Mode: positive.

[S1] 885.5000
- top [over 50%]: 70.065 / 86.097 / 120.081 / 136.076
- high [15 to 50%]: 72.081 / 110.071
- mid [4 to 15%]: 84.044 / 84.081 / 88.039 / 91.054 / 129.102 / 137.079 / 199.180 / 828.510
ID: Low-mass fragments fit 136.076 C8H10NO+, 129.102 C6H13N2O+, 120.081 C8H10N+, 91.054 C7H7+, 88.039 C3H6NO2+, 86.097 C5H12N+, 84.081 C5H10N+, 84.044 C4H6NO+, 72.081 C4H10N+, 70.065 C4H8N+. RT = 273 s

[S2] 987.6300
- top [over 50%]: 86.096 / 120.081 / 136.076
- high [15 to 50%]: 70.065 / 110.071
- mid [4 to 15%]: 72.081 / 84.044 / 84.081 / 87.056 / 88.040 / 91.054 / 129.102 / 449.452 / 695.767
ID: Low-mass fragments fit 120.081 C8H10N+, 110.071 C5H8N3+, 91.054 C7H7+, 88.040 C3H6NO2+, 87.056 C3H7N2O+, 86.096 C5H12N+, 84.081 C5H10N+, 84.044 C4H6NO+, 72.081 C4H10N+, 70.065 C4H8N+. RT = 274 s

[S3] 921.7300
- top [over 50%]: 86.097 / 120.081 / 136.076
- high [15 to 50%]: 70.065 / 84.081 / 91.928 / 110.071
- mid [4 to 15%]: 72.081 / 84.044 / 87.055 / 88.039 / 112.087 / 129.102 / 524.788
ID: Low-mass fragments fit 136.076 C8H10NO+, 120.081 C8H10N+, 112.087 C5H10N3+, 110.071 C5H8N3+, 88.039 C3H6NO2+, 87.055 C3H7N2O+, 86.097 C5H12N+, 84.081 C5H10N+, 84.044 C4H6NO+, 72.081 C4H10N+, 70.065 C4H8N+. RT = 279 s

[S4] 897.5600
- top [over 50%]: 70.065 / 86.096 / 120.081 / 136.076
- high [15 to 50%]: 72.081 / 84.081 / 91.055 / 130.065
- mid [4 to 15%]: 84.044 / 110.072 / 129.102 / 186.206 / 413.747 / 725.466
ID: Low-mass fragments fit 136.076 C8H10NO+, 130.065 C9H8N+, 129.102 C6H13N2O+, 120.081 C8H10N+, 91.055 C7H7+, 86.096 C5H12N+, 84.081 C5H10N+, 84.044 C4H6NO+, 72.081 C4H10N+, 70.065 C4H8N+. RT = 280 s

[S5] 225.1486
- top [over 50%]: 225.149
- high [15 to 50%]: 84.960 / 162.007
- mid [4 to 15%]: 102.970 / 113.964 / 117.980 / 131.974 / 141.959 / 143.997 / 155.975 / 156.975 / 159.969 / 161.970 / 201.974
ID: Ion formula probably C13H21O3+. This spectrum alone may not be enough to confirm it. RT = 283 s

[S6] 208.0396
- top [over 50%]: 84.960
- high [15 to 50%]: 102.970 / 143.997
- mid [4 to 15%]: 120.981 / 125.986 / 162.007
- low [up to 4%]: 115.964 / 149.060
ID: Probably not a sample metabolite as such: calcium adduct ion, CaC7H10N3O2+. RT = 285 s

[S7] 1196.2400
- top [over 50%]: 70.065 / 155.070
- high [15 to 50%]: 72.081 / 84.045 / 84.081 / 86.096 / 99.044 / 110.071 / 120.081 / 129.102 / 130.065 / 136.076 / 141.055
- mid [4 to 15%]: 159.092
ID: Low-mass fragments fit 159.092 C10H11N2+, 141.055 C7H9O3+, 136.076 C8H10NO+, 130.065 C9H8N+, 120.081 C8H10N+, 110.071 C5H8N3+, 99.044 C5H7O2+, 86.096 C5H12N+, 84.081 C5H10N+, 84.045 C4H6NO+, 72.081 C4H10N+, 70.065 C4H8N+. RT = 286 s

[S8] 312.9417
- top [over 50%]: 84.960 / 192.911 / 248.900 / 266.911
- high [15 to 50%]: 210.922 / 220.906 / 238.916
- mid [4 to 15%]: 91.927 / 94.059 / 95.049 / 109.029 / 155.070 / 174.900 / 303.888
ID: Reads as inorganic or metal-containing ion. RT = 295 s

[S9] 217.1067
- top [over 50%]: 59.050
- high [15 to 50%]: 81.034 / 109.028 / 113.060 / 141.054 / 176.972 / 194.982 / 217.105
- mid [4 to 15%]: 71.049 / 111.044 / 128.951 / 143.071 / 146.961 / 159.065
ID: Ion formula probably C10H17O5+. RT = 304 s.
Structure candidates for C10H16O5 [M+H]+, most likely first: COC1OC2(CC2O)C2OC(C)(C)OC12, p=25% | COC1C(C2CO2)OC2OC(C)(C)OC21, p=6% | none of these, p=69%
Peak assignments: 59.050 C3H7O+ (loss of C7H10O4) | 71.049 C4H7O+ (loss of C6H10O4) | 81.034 C5H5O+ (loss of C5H12O4) | 109.028 C6H5O2+ (loss of C4H12O3) | 111.044 C6H7O2+ (loss of C4H10O3) | 113.060 C6H9O2+ (loss of C4H8O3) | 141.054 C7H9O3+ (loss of C3H8O2) | 143.071 C7H11O3+ (loss of C3H6O2) | 159.065 C7H11O4+ (loss of C3H6O) | 217.105 precursor

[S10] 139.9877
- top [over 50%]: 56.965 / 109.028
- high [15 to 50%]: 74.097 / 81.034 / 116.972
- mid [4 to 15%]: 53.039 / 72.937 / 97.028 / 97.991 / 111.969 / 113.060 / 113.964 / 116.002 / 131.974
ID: Reads as inorganic or metal-containing ion. A better scan would help confirm this. RT = 305 s

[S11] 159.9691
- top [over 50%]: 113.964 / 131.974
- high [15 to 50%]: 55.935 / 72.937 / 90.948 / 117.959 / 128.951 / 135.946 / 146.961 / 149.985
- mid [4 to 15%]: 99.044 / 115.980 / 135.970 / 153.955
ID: Reads as inorganic or metal-containing ion. RT = 310 s

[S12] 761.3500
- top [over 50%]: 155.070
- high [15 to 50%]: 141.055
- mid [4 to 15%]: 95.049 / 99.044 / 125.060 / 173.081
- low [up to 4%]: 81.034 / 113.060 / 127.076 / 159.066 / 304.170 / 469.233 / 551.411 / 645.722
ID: Low-mass fragments fit 141.055 C7H9O3+, 125.060 C7H9O2+, 99.044 C5H7O2+, 95.049 C6H7O+. RT = 319 s

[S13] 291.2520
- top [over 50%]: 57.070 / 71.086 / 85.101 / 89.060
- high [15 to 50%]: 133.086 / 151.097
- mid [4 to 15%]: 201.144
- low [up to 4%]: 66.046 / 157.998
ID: Likely 2-[2-(2-decoxyethoxy)ethoxy]ethanol, CCCCCCCCCCOCCOCCOCCO or a close isomer (C16H34O4, [M+H]+). Likely class: Organooxygen compounds. RT = 350 s.
Structure candidates for C16H34O4 [M+H]+, most likely first: 2-[2-(2-decoxyethoxy)ethoxy]ethanol, CCCCCCCCCCOCCOCCOCCO, p=72% | none of these, p=28%
Peak assignments: 57.070 C4H9+ | 71.086 C5H11+ | 85.101 C6H13+ | 151.097 C6H15O4+ (loss of C10H20)

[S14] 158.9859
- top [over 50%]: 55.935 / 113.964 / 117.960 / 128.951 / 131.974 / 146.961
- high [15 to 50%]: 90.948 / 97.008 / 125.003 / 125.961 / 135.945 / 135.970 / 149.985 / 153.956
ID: Reads as inorganic or metal-containing ion. RT = 352 s

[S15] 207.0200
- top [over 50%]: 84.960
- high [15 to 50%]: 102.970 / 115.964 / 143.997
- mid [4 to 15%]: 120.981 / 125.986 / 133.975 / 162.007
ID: Reads as inorganic or metal-containing ion. RT = 352 s

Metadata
Organism: Homo sapiens
MS platform: Q Exactive
Preparation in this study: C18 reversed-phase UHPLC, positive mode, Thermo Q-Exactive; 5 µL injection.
This injection: method: C18 reversed-phase, positive mode, Q Exactive; time: 19:00
Data set: SEED - - part 1 Jan 2018
Tags: SEED, Human
Repository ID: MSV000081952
